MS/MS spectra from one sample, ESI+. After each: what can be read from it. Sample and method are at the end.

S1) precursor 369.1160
81.0345 2 C5H5O+
85.0294 1 C4H5O2+
87.0451 1 C4H7O2+
89.0607 2 C4H9O2+
97.0297 2
116.0713 1
136.0775 1
166.0880 1
182.1504 1
185.0444 5 C8H9O5+
206.0566 4
207.0627 15 C9H12NaO4+
220.1091 2 C13H16O3+•
237.0889 1
238.1213 3 C13H18O4+•
268.9760 2
280.1778 1
339.1089 2
369.1155 100 C15H22NaO9+ (precursor)
ID: Likely formula C15H22O9 ([M+Na]+, ion C15H22NaO9+). Retention time: 0.7 min.

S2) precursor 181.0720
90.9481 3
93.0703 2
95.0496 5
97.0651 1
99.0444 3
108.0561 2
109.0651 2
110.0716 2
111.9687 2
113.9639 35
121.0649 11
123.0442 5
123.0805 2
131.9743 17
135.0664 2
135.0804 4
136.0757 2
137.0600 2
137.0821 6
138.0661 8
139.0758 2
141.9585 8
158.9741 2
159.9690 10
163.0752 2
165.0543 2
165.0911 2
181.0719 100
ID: Tentative composition C7H9N4O2+. Retention time: 0.7 min.

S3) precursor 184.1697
79.0547 3
81.0704 3
84.0813 3
85.0290 3
85.0652 3
93.0702 4
95.0496 5 C6H7O+ (C5H15N lost)
97.0651 4 C6H9O+ (C5H13N lost)
102.0917 100 C5H12NO+ (C6H10 lost)
103.0950 6
107.0859 3
109.0650 4
111.0807 3
113.9639 6
114.9565 3
116.9722 5
117.9799 8
121.0649 6
125.0598 9
125.1074 5
126.0914 21 C7H12NO+ (C4H10 lost)
139.0755 5
140.0704 5
141.0549 3
149.0597 4
153.0545 7
167.0701 3
184.1695 17 C11H22NO+ (precursor)
ID: Likely formula C11H21NO ([M+H]+, ion C11H22NO+). Retention time: 0.7 min.

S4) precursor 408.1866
85.0297 4
89.0610 3
133.0874 4
167.0702 100 C9H11O3+
168.0736 11
181.0881 3
193.0887 4
211.0963 15 C11H15O4+
229.1065 8
239.1487 24 C10H23O6+
284.2064 15
ID: Tentatively COc1cc(CC(O)CO)cc(OC)c1OC1OC(CO)C(O)C(O)C1O or a related isomer (C17H26O10, [M+NH4]+). Retention time: 0.7 min.
Candidates for C17H26O10 [M+NH4]+, with the chance of each: 0.51 COc1cc(CC(O)CO)cc(OC)c1OC1OC(CO)C(O)C(O)C1O | 0.10 Todatriol glucoside, COc1cc(CC(O)COC2OC(CO)C(O)C(O)C2O)cc(O)c1OC | 0.06 COc1cc(CC(O)COC2OC(CO)C(O)C(O)C2O)cc(OC)c1O | 0.33 none of these

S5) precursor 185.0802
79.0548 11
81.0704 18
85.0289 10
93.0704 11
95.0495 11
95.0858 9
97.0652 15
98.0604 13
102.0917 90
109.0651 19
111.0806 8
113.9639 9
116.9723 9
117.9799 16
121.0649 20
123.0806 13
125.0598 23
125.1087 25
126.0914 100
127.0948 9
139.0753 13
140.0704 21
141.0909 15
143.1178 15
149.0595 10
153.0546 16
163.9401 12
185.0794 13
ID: Likely formula C9H12O4 ([M+H]+, ion C9H13O4+). Much of the strong signal is not assigned to this ion. Retention time: 0.7 min.

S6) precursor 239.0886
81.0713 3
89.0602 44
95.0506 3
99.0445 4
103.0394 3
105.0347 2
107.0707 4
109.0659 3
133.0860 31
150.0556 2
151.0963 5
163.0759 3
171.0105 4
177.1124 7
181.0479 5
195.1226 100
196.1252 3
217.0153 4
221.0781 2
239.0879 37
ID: Tentative composition C10H16NaO5+. The call may need more than this one scan. Retention time: 0.7 min.

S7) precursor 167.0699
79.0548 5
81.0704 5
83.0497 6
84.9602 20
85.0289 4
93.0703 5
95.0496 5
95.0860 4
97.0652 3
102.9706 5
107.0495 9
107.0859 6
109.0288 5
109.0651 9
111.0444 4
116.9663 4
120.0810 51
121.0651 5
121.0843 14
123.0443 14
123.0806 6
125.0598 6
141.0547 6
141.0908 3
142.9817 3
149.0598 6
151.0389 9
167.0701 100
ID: Losses from the precursor: H2O to 149.0598, C2H2O to 125.0598, CO2 to 123.0806, C2H4O2 to 107.0495. Small ions: 151.0389 C8H7O3+, 141.0547 C7H9O3+, 125.0598 C7H9O2+, 123.0806 C8H11O+, 123.0443 C7H7O2+, 121.0651 C8H9O+, 111.0444 C6H7O2+, 109.0651 C7H9O+, 109.0288 C6H5O2+, 107.0859 C8H11+, 107.0495 C7H7O+, 97.0652 C6H9O+, 95.0860 C7H11+, 95.0496 C6H7O+, 93.0703 C7H9+, 85.0289 C4H5O2+, 83.0497 C5H7O+, 81.0704 C6H9+, 79.0548 C6H7+. Retention time: 0.7 min.

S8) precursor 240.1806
89.0602 45 C4H9O2+
90.0635 3
107.0705 5 C4H11O3+ (*OCCOCCO)
133.0859 28
134.0892 2
151.0964 6 C6H15O4+ (*OCCOCCOCCO)
177.1122 6 C8H17O4+ (C2H9NO lost)
195.1226 100 C8H19O5+ (C2H7N lost)
196.1257 10
ID: Likely 3,6,9,12-Tetraoxatetradecan-1-ol, CCOCCOCCOCCOCCO (C10H22O5, [M+NH4]+). Class: Organooxygen compounds. Retention time: 0.7 min.
Candidates for C10H22O5 [M+NH4]+, with the chance of each: 0.73 3,6,9,12-Tetraoxatetradecan-1-ol, CCOCCOCCOCCOCCO | 0.27 none of these

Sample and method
Source given for the study: environmental samples
Instrument: Q-Exactive
Preparation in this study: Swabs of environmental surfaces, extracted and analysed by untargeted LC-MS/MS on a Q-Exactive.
Material: environmental swab
Setting: human habitat
Title: MS Human Habitat Group 2
Keywords: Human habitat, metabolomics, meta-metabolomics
